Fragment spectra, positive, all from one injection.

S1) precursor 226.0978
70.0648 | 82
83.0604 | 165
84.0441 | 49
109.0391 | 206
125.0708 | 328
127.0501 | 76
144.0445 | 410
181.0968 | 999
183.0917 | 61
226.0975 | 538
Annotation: The ion is C13H12N3O+. This scan alone may not settle the call. Observed at 2.8 min.

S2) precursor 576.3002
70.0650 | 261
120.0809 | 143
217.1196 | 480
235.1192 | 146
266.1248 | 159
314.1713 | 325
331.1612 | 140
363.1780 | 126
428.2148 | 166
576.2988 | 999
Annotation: Best ion formula, uncertain: C23H42N7O10+. This spectrum alone may not be enough to confirm it. Observed at 1.1 min.
Peaks:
- 576.2988 precursor
- 428.2148 C18H30N5O7+
- 363.1780 C18H25N3O5+•
- 266.1248 C11H16N5O3+
- 235.1192 C11H15N4O2+
- 217.1196 C10H13N6+
- 70.0650 C4H8N+

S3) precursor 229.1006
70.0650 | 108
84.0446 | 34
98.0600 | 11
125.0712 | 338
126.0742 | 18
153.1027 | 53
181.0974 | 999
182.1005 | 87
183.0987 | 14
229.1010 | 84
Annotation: Tentatively cyclo(methionylpropyl), CSCCC1NC(=O)C2CCCN2C1=O or a related isomer (C10H16N2O2S, [M+H]+). Observed at 2.3 min.
Peaks:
- 229.1010 precursor
- 181.0974 C9H13N2O2+ (CH4S lost)
- 153.1027 C8H13N2O+ (C2H4OS lost)
- 125.0712 C6H9N2O+
- 70.0650 C4H8N+
Candidates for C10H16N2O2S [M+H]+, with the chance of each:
- cyclo(methionylpropyl), CSCCC1NC(=O)C2CCCN2C1=O (0.60)
- not listed (0.40)

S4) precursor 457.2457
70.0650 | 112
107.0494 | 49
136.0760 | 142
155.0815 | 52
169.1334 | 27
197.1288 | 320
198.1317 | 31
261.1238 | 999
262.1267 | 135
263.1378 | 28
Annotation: Tentatively Mabetailiamide, CC(C)C1NC(=O)C2CCCN2C(=O)C(Cc2ccc(O)cc2)NC(=O)C2CCCN2C1=O or a related isomer (C24H32N4O5, [M+H]+). Observed at 1.8 min.
Peaks:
- 261.1238 C14H17N2O3+
- 197.1288 C10H17N2O2+
- 155.0815 C7H11N2O2+
- 136.0760 C8H10NO+
- 107.0494 C7H7O+
- 70.0650 C4H8N+
Candidates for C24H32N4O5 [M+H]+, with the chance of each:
- Mabetailiamide, CC(C)C1NC(=O)C2CCCN2C(=O)C(Cc2ccc(O)cc2)NC(=O)C2CCCN2C1=O (0.60)
- not listed (0.40)

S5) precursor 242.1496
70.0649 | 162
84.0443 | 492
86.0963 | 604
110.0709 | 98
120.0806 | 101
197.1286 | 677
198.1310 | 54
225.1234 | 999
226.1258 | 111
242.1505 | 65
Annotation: Tentatively CC(C)CC1NC(=O)C(CCC(N)=O)NC1=O or a related isomer (C11H19N3O3, [M+H]+). Likely class: Carboxylic acids and derivatives. Observed at 1.2 min.
Peaks:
- 242.1505 precursor
- 225.1234 C11H17N2O3+ (NH3 lost)
- 197.1286 C10H17N2O2+ (CH3NO lost)
- 110.0709 C5H8N3+
- 86.0963 C5H12N+
- 84.0443 C4H6NO+
- 70.0649 C4H8N+
Candidates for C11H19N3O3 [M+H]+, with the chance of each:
- CC(C)CC1NC(=O)C(CCC(N)=O)NC1=O (0.51)
- 3-(5-butan-2-yl-3,6-dioxopiperazin-2-yl)propanamide, CCC(C)C1NC(=O)C(CCC(N)=O)NC1=O (in silico) (0.04)
- not listed (0.45)

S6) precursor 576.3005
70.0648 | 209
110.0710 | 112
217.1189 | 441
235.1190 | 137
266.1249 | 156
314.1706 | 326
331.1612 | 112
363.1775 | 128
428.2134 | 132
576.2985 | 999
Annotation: Small ions: 110.0710 C5H8N3+, 70.0648 C4H8N+. Often a marker: 110.0710 (histidine immonium), 70.0648 (proline immonium); isomers are possible. Formula: undetermined. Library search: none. Observed at 1.6 min.

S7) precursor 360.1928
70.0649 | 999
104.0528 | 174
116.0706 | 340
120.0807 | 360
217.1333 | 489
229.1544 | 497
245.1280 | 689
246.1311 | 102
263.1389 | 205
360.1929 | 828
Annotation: Ion C16H30N3O4S+, likely [M+H]+ of C16H29N3O4S; structure open. Observed at 2.8 min.
Peaks:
- 360.1929 precursor
- 263.1389 C14H19N2O3+ (C2H11NOS lost)
- 245.1280 C14H17N2O2+
- 229.1544 C11H21N2O3+
- 217.1333 C13H17N2O+
- 116.0706 C5H10NO2+
- 104.0528 C4H10NS+
- 70.0649 C4H8N+
Candidates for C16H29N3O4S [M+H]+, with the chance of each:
- Met-Pro-Ile, CCC(C)C(NC(=O)C1CCCN1C(=O)C(N)CCSC)C(=O)O (0.19)
- Met-Pro-Leu, CSCCC(N)C(=O)N1CCCC1C(=O)NC(CC(C)C)C(=O)O (0.08)
- Met-Ile-Pro, CCC(C)C(NC(=O)C(N)CCSC)C(=O)N1CCCC1C(=O)O (0.07)
- Met-Leu-Pro, CSCCC(N)C(=O)NC(CC(C)C)C(=O)N1CCCC1C(=O)O (0.03)
- not listed (0.63)

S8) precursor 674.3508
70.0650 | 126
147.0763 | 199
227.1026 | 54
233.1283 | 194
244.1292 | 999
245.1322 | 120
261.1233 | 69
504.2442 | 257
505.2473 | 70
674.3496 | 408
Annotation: Tentatively CC(N)C(=O)NC(C(=O)N1CCCC1C(=O)NC(Cc1ccc(O)cc1)C(=O)N1CCCC1C(=O)NC(CCC(N)=O)C(=O)O)C(C)C or a related isomer (C32H47N7O9, [M+H]+). Observed at 3.0 min.
Peaks:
- 674.3496 precursor
- 504.2442 C24H34N5O7+
- 261.1233 C14H17N2O3+
- 244.1292 C10H18N3O4+
- 233.1283 C13H17N2O2+
- 227.1026 C10H15N2O4+
- 147.0763 C5H11N2O3+
- 70.0650 C4H8N+
Candidates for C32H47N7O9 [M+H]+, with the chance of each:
- CC(N)C(=O)NC(C(=O)N1CCCC1C(=O)NC(Cc1ccc(O)cc1)C(=O)N1CCCC1C(=O)NC(CCC(N)=O)C(=O)O)C(C)C (0.35)
- not listed (0.65)

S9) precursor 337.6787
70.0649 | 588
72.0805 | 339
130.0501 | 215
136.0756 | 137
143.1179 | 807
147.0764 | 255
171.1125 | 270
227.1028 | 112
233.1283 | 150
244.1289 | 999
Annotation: Small ions: 136.0756 C8H10NO+, 130.0501 C5H8NO3+, 72.0805 C4H10N+, 70.0649 C4H8N+. Often a marker: 70.0649 (proline immonium); isomers are possible. Formula: undetermined. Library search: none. Observed at 3.0 min.

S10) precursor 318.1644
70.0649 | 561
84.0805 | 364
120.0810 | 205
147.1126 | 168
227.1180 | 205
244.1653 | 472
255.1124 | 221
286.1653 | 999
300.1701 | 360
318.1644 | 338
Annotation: Small ions: 147.1126 C6H15N2O2+, 84.0805 C5H10N+, 70.0649 C4H8N+. Often a marker: 84.0805 (lysine or pipecolate immonium), 70.0649 (proline immonium); isomers are possible. Formula: undetermined. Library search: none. Observed at 1.1 min.

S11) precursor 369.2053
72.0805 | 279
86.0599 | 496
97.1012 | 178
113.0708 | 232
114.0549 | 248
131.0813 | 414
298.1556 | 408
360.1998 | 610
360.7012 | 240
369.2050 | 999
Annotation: Small ions: 131.0813 C5H11N2O2+, 114.0549 C5H8NO2+, 113.0708 C5H9N2O+, 97.1012 C7H13+, 86.0599 C4H8NO+, 72.0805 C4H10N+. Formula: undetermined. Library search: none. Observed at 3.0 min.

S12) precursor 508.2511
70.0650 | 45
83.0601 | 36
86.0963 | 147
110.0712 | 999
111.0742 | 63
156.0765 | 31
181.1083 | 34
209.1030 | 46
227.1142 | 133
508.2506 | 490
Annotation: The ion is C22H34N7O7+. This scan alone may not settle the call. Observed at 1.7 min.
Peaks:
- 508.2506 precursor
- 227.1142 C9H15N4O3+
- 209.1030 C9H13N4O2+
- 110.0712 C5H8N3+
- 86.0963 C5H12N+
- 70.0650 C4H8N+

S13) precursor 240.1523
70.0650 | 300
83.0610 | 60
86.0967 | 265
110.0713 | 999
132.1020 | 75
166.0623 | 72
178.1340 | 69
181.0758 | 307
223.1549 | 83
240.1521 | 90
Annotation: Small ions: 110.0713 C5H8N3+, 86.0967 C5H12N+, 83.0610 C4H7N2+, 70.0650 C4H8N+. Often a marker: 110.0713 (histidine immonium), 86.0967 (leucine or isoleucine immonium), 70.0650 (proline immonium); isomers are possible. Formula: undetermined. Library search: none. Observed at 2.6 min.

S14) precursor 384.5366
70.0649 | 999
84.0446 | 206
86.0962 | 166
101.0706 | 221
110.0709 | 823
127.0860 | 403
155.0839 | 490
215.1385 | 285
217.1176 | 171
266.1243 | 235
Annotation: Small ions: 110.0709 C5H8N3+, 101.0706 C4H9N2O+, 86.0962 C5H12N+, 84.0446 C4H6NO+, 70.0649 C4H8N+. Often a marker: 110.0709 (histidine immonium), 86.0962 (leucine or isoleucine immonium), 84.0446 (glutamate or glutamine fragment); isomers are possible. Formula: undetermined. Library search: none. Observed at 2.5 min.

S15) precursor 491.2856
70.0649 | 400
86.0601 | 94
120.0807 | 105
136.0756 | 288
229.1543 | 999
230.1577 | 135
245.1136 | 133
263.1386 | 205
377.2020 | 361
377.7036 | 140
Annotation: Best ion formula, uncertain: C25H39N4O6+. Observed at 2.7 min.
Peaks:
- 263.1386 C14H19N2O3+
- 245.1136 C10H17N2O5+
- 229.1543 C11H21N2O3+
- 136.0756 C8H10NO+
- 86.0601 C4H8NO+
- 70.0649 C4H8N+
Candidates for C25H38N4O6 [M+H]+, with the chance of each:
- tyrosyl-l-valyl-l-prolyl-l-leucine, CC(C)CC(NC(=O)C1CCCN1C(=O)C(NC(=O)C(N)Cc1ccc(O)cc1)C(C)C)C(=O)O (0.09)
- CCC(C)C(NC(=O)C1CCCN1C(=O)C(NC(=O)C(N)Cc1ccc(O)cc1)C(C)C)C(=O)O (in silico) (0.07)
- not listed (0.84)

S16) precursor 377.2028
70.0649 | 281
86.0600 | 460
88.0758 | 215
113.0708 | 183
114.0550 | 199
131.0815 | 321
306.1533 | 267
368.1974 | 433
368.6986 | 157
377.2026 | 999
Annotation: Small ions: 131.0815 C5H11N2O2+, 114.0550 C5H8NO2+, 113.0708 C5H9N2O+, 88.0758 C4H10NO+, 86.0600 C4H8NO+, 70.0649 C4H8N+. Often a marker: 70.0649 (proline immonium); isomers are possible. Formula: undetermined. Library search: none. Observed at 2.7 min.

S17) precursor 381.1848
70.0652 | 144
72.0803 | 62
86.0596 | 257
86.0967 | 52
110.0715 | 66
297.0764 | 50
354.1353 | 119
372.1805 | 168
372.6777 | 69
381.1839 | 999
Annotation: Small ions: 86.0967 C5H12N+, 86.0596 C4H8NO+, 72.0803 C4H10N+, 70.0652 C4H8N+. Often a marker: 86.0967 (leucine or isoleucine immonium), 70.0652 (proline immonium); isomers are possible. Formula: undetermined. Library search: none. Observed at 3.0 min.

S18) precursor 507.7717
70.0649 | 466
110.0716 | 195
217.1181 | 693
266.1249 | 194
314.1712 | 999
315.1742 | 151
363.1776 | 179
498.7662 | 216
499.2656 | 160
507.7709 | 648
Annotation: Small ions: 70.0649 C4H8N+. Often a marker: 70.0649 (proline immonium); isomers are possible. Formula: undetermined. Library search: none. Observed at 2.7 min.

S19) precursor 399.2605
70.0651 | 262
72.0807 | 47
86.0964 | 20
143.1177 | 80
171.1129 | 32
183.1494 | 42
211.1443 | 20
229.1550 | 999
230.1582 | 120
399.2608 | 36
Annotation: Tentatively CCC(C)C(NC(=O)C1CCCN1C(=O)C(NC(=O)C(C)N)C(C)C)C(=O)O or a related isomer (C19H34N4O5, [M+H]+). Observed at 2.9 min.
Peaks:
- 399.2608 precursor
- 229.1550 C11H21N2O3+
- 143.1177 C7H15N2O+
- 72.0807 C4H10N+
- 70.0651 C4H8N+
Candidates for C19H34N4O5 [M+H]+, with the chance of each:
- CCC(C)C(NC(=O)C1CCCN1C(=O)C(NC(=O)C(C)N)C(C)C)C(=O)O (0.36)
- CC(C)CC(NC(=O)C1CCCN1C(=O)C(NC(=O)C(C)N)C(C)C)C(=O)O (in silico) (0.03)
- not listed (0.61)

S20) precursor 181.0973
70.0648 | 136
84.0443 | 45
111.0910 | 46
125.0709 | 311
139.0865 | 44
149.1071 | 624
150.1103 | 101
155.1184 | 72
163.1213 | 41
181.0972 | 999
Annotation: The ion is C9H13N2O2+. Observed at 1.9 min.

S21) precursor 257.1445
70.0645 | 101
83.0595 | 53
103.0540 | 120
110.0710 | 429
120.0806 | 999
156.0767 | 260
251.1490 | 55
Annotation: Small ions: 110.0710 C5H8N3+. Often a marker: 110.0710 (histidine immonium); isomers are possible. Formula: undetermined. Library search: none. Observed at 2.6 min.

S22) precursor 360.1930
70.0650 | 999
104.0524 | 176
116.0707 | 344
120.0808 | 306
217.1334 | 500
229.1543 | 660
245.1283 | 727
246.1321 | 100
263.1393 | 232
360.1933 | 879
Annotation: Ion C16H30N3O4S+, likely [M+H]+ of C16H29N3O4S; structure open. Observed at 1.6 min.
Peaks:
- 360.1933 precursor
- 263.1393 C14H19N2O3+ (C2H11NOS lost)
- 245.1283 C14H17N2O2+
- 229.1543 C11H21N2O3+
- 217.1334 C13H17N2O+
- 116.0707 C5H10NO2+
- 104.0524 C4H10NS+
- 70.0650 C4H8N+
Candidates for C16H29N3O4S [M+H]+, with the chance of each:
- Met-Pro-Ile, CCC(C)C(NC(=O)C1CCCN1C(=O)C(N)CCSC)C(=O)O (0.19)
- Met-Pro-Leu, CSCCC(N)C(=O)N1CCCC1C(=O)NC(CC(C)C)C(=O)O (0.08)
- Met-Ile-Pro, CCC(C)C(NC(=O)C(N)CCSC)C(=O)N1CCCC1C(=O)O (0.07)
- Met-Leu-Pro, CSCCC(N)C(=O)NC(CC(C)C)C(=O)N1CCCC1C(=O)O (0.03)
- not listed (0.63)

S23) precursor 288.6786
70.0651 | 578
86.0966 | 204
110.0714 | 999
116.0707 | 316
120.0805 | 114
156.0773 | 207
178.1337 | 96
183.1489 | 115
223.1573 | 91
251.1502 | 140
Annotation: Small ions: 86.0966 C5H12N+, 70.0651 C4H8N+. Often a marker: 86.0966 (leucine or isoleucine immonium), 70.0651 (proline immonium); isomers are possible. Formula: undetermined. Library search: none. Observed at 2.5 min.

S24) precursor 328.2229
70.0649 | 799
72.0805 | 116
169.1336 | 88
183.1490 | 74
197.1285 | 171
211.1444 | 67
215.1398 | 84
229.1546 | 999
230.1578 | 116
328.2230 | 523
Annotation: Tentatively Diprotin B, CC(C)CC(NC(=O)C1CCCN1C(=O)C(N)C(C)C)C(=O)O or a related isomer (C16H29N3O4, [M+H]+). Likely class: Carboxylic acids and derivatives. Observed at 2.2 min.
Peaks:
- 328.2230 precursor
- 229.1546 C11H21N2O3+ (C5H9NO lost)
- 215.1398 C10H19N2O3+
- 211.1444 C11H19N2O2+
- 197.1285 C10H17N2O2+
- 169.1336 C9H17N2O+
- 72.0805 C4H10N+
- 70.0649 C4H8N+
Candidates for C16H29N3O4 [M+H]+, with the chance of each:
- Diprotin B, CC(C)CC(NC(=O)C1CCCN1C(=O)C(N)C(C)C)C(=O)O (0.30)
- CCC(C)C(NC(=O)C1CCCN1C(=O)C(N)C(C)C)C(=O)O (0.11)
- not listed (0.59)

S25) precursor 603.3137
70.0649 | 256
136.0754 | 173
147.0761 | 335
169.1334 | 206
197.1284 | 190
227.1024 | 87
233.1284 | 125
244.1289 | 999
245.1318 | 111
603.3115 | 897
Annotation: [M+H]+ of C29H42N6O8; probably CC(C)C(N)C(=O)N1CCCC1C(=O)NC(Cc1ccc(O)cc1)C(=O)N1CCCC1C(=O)NC(CCC(N)=O)C(=O)O or a near isomer. Likely class: Polypeptides. Observed at 2.5 min.
Peaks:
- 603.3115 precursor
- 244.1289 C10H18N3O4+
- 233.1284 C13H17N2O2+
- 227.1024 C10H15N2O4+
- 197.1284 C10H17N2O2+
- 169.1334 C9H17N2O+
- 147.0761 C5H11N2O3+
- 136.0754 C8H10NO+
- 70.0649 C4H8N+
Candidates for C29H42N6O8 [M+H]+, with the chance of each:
- CC(C)C(N)C(=O)N1CCCC1C(=O)NC(Cc1ccc(O)cc1)C(=O)N1CCCC1C(=O)NC(CCC(N)=O)C(=O)O (0.79)
- not listed (0.21)

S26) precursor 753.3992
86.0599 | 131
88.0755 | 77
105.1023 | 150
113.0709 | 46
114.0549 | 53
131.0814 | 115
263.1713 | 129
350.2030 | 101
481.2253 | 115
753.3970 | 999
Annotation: Small ions: 131.0814 C5H11N2O2+, 114.0549 C5H8NO2+, 113.0709 C5H9N2O+, 105.1023 C4H13N2O+, 88.0755 C4H10NO+, 86.0599 C4H8NO+. Formula: undetermined. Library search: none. Observed at 2.8 min.

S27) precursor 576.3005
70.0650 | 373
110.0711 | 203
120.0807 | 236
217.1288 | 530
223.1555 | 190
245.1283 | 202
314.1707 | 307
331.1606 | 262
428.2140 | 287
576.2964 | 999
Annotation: Small ions: 110.0711 C5H8N3+, 70.0650 C4H8N+. Often a marker: 110.0711 (histidine immonium), 70.0650 (proline immonium); isomers are possible. Formula: undetermined. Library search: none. Observed at 2.6 min.

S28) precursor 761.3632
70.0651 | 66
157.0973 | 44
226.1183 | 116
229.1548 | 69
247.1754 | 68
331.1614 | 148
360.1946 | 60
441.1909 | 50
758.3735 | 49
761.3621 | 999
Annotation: Small ions: 157.0973 C7H13N2O2+, 70.0651 C4H8N+. Often a marker: 70.0651 (proline immonium); isomers are possible. Formula: undetermined. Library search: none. Observed at 3.0 min.

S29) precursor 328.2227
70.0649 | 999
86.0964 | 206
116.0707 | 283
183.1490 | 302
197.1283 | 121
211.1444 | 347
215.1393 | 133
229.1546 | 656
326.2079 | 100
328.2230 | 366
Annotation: Tentatively Diprotin B, CC(C)CC(NC(=O)C1CCCN1C(=O)C(N)C(C)C)C(=O)O or a related isomer (C16H29N3O4, [M+H]+). Likely class: Carboxylic acids and derivatives. Observed at 1.4 min.
Peaks:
- 328.2230 precursor
- 229.1546 C11H21N2O3+ (C5H9NO lost)
- 215.1393 C10H19N2O3+
- 211.1444 C11H19N2O2+
- 197.1283 C10H17N2O2+
- 116.0707 C5H10NO2+
- 86.0964 C5H12N+
- 70.0649 C4H8N+
Candidates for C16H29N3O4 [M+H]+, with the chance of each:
- Diprotin B, CC(C)CC(NC(=O)C1CCCN1C(=O)C(N)C(C)C)C(=O)O (0.30)
- CCC(C)C(NC(=O)C1CCCN1C(=O)C(N)C(C)C)C(=O)O (0.11)
- not listed (0.59)

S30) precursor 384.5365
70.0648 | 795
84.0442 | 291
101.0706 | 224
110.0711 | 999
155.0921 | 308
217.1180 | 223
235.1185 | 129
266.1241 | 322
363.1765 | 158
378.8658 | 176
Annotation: Small ions: 155.0921 C6H11N4O+, 110.0711 C5H8N3+, 101.0706 C4H9N2O+, 84.0442 C4H6NO+, 70.0648 C4H8N+. Often a marker: 110.0711 (histidine immonium), 84.0442 (glutamate or glutamine fragment), 70.0648 (proline immonium); isomers are possible. Formula: undetermined. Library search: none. Observed at 1.1 min.

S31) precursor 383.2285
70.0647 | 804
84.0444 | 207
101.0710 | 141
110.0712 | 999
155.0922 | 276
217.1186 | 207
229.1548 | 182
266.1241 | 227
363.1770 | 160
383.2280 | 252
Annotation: Best ion formula, uncertain: C18H31N4O5+. Observed at 1.5 min.
Peaks:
- 383.2280 precursor
- 229.1548 C11H21N2O3+
- 217.1186 C9H17N2O4+
- 155.0922 C6H11N4O+
- 110.0712 C5H8N3+
- 101.0710 C4H9N2O+
- 84.0444 C4H6NO+
- 70.0647 C4H8N+

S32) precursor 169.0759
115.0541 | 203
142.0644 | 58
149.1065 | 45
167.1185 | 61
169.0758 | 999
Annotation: [M+H]+ of C11H8N2; best candidate, uncertain: Norharman, c1ccc2c(c1)[nH]c1cnccc12. Likely class: Indoles and derivatives. Observed at 2.5 min.
Peaks:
- 169.0758 precursor
- 142.0644 C10H8N+ (HCN lost)
- 115.0541 C9H7+ (C2H2N2 lost)
Candidates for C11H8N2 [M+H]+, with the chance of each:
- Norharman, c1ccc2c(c1)[nH]c1cnccc12 (0.55)
- 5-Carboline, c1ccc2c(c1)[nH]c1ccncc12 (0.04)
- not listed (0.41)

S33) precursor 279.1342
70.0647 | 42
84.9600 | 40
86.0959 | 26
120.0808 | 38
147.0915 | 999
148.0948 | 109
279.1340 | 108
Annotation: Likely alpha-ribazole, Cc1cc2ncn(C3OC(CO)C(O)C3O)c2cc1C (C14H18N2O4, [M+H]+). Likely class: Nucleoside and nucleotide analogues. Observed at 1.6 min.
Peaks:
- 279.1340 precursor
- 147.0915 C9H11N2+
- 70.0647 C4H8N+
Candidates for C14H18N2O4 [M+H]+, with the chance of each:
- alpha-ribazole, Cc1cc2ncn(C3OC(CO)C(O)C3O)c2cc1C (0.81)
- not listed (0.19)

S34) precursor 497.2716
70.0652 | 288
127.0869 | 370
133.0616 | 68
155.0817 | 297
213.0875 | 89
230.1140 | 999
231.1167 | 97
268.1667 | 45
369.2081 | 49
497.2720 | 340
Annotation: Tentatively CCC(C)C(NC(=O)C1CCCN1C(=O)CN)C(=O)N1CCCC1C(=O)NC(CC(N)=O)C(=O)O or a related isomer (C22H36N6O7, [M+H]+). Observed at 1.8 min.
Peaks:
- 497.2720 precursor
- 369.2081 C12H29N6O7+
- 230.1140 C9H16N3O4+
- 155.0817 C7H11N2O2+
- 133.0616 C4H9N2O3+
- 127.0869 C6H11N2O+
- 70.0652 C4H8N+
Candidates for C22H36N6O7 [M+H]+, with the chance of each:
- CCC(C)C(NC(=O)C1CCCN1C(=O)CN)C(=O)N1CCCC1C(=O)NC(CC(N)=O)C(=O)O (0.20)
- CC(C)CC(NC(=O)C1CCCN1C(=O)CN)C(=O)N1CCCC1C(=O)NC(CC(N)=O)C(=O)O (in silico) (0.06)
- not listed (0.74)

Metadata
Sample origin: Burkholderia
MS platform: impact
This injection: extract: solid-phase extraction; time: 48 h; medium: LB; strain: Burkholderia cenocepacia K56-2
Dataset: Burkholderia trimethoprim LB
Tags: Burkholderia, Trimethoprim
